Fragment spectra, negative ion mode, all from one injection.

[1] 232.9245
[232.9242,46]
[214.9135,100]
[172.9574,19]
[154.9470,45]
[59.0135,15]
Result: Likely inorganic or metal-containing ion. Elutes at 526 s. Collision energy 35.

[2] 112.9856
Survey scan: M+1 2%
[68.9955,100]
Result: Tentatively Trifluoroacetic acid, O=C(O)C(F)(F)F (C2HF3O2, [M-H]-). Likely class: Carboxylic acids and derivatives. Elutes at 525 s. Collision energy 35.
Structure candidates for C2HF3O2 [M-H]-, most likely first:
Trifluoroacetic acid, O=C(O)C(F)(F)F 0.60
2,2-difluoro-2-hydroxyacetyl fluoride, O=C(F)C(O)(F)F 0.10
3,3,4-trifluorodioxetane, FC1OOC1(F)F 0.03
other 0.27
Assigned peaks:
68.9955 CF3-

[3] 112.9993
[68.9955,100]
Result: Ion C3HN2O3-, likely [M-H]- of C3H2N2O3; structure open. Some main peaks are unassigned, so the spectrum may be mixed. The spectrum may be mixed. Elutes at 526 s. Collision energy 35.

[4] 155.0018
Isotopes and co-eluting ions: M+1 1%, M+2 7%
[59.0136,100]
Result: Tentative composition C3H7O5S-. The call may need more than this one scan. Elutes at 527 s. Collision energy 35.
Structure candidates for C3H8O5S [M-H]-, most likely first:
LLQ, O=S(=O)(O)CC(O)CO 0.45
2,2-dihydroxypropane-1-sulfonic acid, CC(O)(O)CS(=O)(=O)O 0.03
other 0.52
Assigned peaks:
59.0136 C2H3O2-

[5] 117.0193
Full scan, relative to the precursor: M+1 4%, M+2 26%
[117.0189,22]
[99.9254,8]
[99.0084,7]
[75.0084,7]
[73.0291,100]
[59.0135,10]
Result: Tentatively Succinic acid, O=C(O)CCC(=O)O (C4H6O4, [M-H]-). Elutes at 527 s. Collision energy 35.
Structure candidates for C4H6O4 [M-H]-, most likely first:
Succinic acid, O=C(O)CCC(=O)O 0.63
other 0.37
Assigned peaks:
117.0189 precursor
99.0084 C4H3O3-
75.0084 C2H3O3-
73.0291 C3H5O2-
59.0135 C2H3O2-

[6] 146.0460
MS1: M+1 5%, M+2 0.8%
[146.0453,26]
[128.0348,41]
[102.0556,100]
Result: Tentatively glutamic acid, NC(CCC(=O)O)C(=O)O (C5H9NO4, [M-H]-). Likely class: Carboxylic acids and derivatives. Elutes at 525 s. Collision energy 35.
Structure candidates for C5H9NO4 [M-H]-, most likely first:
glutamic acid, NC(CCC(=O)O)C(=O)O 0.65
other 0.35
Assigned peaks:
146.0453 precursor
128.0348 C5H6NO3-
102.0556 C4H8NO2-

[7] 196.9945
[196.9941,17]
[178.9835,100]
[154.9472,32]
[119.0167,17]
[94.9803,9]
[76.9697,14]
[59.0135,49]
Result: Tentative formulas, best first: C5H9O4S2- (score 0.77, explains 77%). Top candidate: [M-H]- of C5H10O4S2. Assuming C5H9O4S2-: assigned ions: 178.9835 C5H7O3S2-, 154.9472 C2H3O4S2-, 119.0167 C4H7O2S-, 94.9803 CH3O3S-, 76.9697 CHO2S-, 59.0135 C2H3O2-. Losses from the precursor: H2O to 178.9835, C3H6 to 154.9472. Elutes at 526 s. Collision energy 35.

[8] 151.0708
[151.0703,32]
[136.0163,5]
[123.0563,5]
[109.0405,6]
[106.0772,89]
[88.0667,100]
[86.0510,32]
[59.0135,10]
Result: Low-mass fragments fit 59.0135 C2H3O2-. Elutes at 527 s. Collision energy 35.

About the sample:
Organism or sample type: Homo sapiens
Instrument: Thermo Orbitrap Fusion Lumos Tribrid
Method: HILIC negative mode
Clinical group: leukemia
Material: pre-infusion CD19 CAR-T cells
Run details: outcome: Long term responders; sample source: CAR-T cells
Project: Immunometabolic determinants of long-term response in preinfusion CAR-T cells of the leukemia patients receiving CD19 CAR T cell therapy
